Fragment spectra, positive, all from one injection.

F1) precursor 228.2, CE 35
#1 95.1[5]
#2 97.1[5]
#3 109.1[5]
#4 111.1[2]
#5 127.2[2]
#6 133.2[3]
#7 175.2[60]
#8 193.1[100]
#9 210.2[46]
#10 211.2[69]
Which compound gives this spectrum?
Tentative composition C13H26NO2+. A better scan would help confirm this. Eluted at 33.0 min.

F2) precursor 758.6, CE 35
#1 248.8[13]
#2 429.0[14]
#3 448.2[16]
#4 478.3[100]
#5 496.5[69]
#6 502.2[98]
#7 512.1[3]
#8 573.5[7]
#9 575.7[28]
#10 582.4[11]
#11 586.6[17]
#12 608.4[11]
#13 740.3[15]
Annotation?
Tentative composition C42H81NO8P+. A better scan would help confirm this. Eluted at 33.1 min.

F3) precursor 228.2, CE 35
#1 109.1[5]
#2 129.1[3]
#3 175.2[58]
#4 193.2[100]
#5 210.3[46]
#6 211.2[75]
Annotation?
Tentative composition C13H26NO2+. Eluted at 33.1 min.

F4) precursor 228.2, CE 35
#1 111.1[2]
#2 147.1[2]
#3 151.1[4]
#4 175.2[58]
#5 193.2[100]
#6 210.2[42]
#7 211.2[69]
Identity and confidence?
Tentative composition C13H26NO2+. A better scan would help confirm this. Confidence 0.79. Eluted at 33.1 min.

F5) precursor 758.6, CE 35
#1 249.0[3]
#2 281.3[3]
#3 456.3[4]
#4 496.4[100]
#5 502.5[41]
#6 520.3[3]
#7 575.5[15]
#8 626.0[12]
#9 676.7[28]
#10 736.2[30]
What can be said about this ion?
Tentative composition C42H81NO8P+. A better scan would help confirm this. Eluted at 33.0 min.

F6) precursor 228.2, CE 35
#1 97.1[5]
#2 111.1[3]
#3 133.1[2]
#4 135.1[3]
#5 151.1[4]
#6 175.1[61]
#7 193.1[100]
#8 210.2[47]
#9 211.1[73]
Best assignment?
Tentative composition C13H26NO2+. A better scan would help confirm this. Eluted at 33.0 min.

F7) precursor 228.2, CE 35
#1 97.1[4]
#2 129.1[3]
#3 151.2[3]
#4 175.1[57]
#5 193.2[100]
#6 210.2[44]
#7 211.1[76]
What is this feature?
Tentative composition C13H26NO2+. A better scan would help confirm this. Eluted at 33.0 min.

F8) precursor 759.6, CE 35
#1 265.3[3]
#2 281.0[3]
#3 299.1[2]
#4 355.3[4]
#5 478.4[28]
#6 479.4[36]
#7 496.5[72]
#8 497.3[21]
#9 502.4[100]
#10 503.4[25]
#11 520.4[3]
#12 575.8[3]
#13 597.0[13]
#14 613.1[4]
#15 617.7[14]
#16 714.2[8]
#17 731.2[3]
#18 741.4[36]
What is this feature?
Tentative composition C42H81NO8P+. What was isolated is the M+1 isotope of that ion. Eluted at 33.0 min.

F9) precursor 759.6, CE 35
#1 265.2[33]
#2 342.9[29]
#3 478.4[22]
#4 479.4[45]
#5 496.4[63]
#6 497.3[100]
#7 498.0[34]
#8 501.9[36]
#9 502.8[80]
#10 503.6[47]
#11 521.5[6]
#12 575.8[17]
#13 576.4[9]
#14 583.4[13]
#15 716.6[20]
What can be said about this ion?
Tentative composition C42H81NO8P+. What was isolated is the M+1 isotope of that ion. Eluted at 33.0 min.

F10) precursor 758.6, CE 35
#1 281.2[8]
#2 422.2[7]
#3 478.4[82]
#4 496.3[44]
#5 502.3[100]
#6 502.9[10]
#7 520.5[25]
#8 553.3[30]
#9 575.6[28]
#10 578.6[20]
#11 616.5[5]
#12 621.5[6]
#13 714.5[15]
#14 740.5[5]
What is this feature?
Tentative composition C42H81NO8P+. Eluted at 33.1 min.

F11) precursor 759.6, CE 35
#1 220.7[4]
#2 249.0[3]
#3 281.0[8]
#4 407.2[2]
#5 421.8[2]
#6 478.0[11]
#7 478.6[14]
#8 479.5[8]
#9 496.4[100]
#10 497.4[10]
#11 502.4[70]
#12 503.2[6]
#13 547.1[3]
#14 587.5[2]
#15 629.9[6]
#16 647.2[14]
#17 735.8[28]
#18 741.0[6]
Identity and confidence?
Tentative composition C42H81NO8P+. What was isolated is the M+1 isotope of that ion. Eluted at 33.0 min.

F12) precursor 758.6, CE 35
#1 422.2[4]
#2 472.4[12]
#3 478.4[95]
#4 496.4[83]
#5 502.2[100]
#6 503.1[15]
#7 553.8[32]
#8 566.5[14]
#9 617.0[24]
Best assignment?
Tentative composition C42H81NO8P+. A better scan would help confirm this. Confidence 0.73. Eluted at 33.0 min.

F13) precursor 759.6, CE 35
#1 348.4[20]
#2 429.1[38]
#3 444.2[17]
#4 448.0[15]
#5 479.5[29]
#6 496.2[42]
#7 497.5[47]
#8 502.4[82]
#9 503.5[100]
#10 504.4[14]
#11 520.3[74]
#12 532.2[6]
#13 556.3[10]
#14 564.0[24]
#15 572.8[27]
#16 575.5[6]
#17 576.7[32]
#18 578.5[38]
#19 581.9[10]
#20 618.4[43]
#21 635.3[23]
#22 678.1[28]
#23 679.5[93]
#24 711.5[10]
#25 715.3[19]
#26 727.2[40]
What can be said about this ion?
Tentative composition C42H81NO8P+. What was isolated is the M+1 isotope of that ion. Eluted at 33.0 min.

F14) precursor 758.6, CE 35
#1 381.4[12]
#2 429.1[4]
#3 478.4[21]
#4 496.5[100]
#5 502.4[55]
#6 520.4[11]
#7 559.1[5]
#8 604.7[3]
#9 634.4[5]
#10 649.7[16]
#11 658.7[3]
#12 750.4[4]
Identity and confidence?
Tentative composition C42H81NO8P+. Eluted at 33.0 min.

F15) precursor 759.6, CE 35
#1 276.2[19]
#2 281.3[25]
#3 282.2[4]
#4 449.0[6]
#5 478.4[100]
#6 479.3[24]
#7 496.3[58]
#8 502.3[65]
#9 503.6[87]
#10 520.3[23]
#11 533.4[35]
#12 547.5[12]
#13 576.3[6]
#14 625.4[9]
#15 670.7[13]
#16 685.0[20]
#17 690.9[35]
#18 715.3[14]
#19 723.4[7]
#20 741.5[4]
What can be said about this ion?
Tentative composition C42H81NO8P+. What was isolated is the M+1 isotope of that ion. Eluted at 33.1 min.

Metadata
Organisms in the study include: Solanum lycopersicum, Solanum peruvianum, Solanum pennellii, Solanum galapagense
Mass spectrometer: LTQ-FT (Thermo Fisher Scientific)
This injection: tissue: fruit; cultivar: LA1408; organism: Solanum galapagense
Data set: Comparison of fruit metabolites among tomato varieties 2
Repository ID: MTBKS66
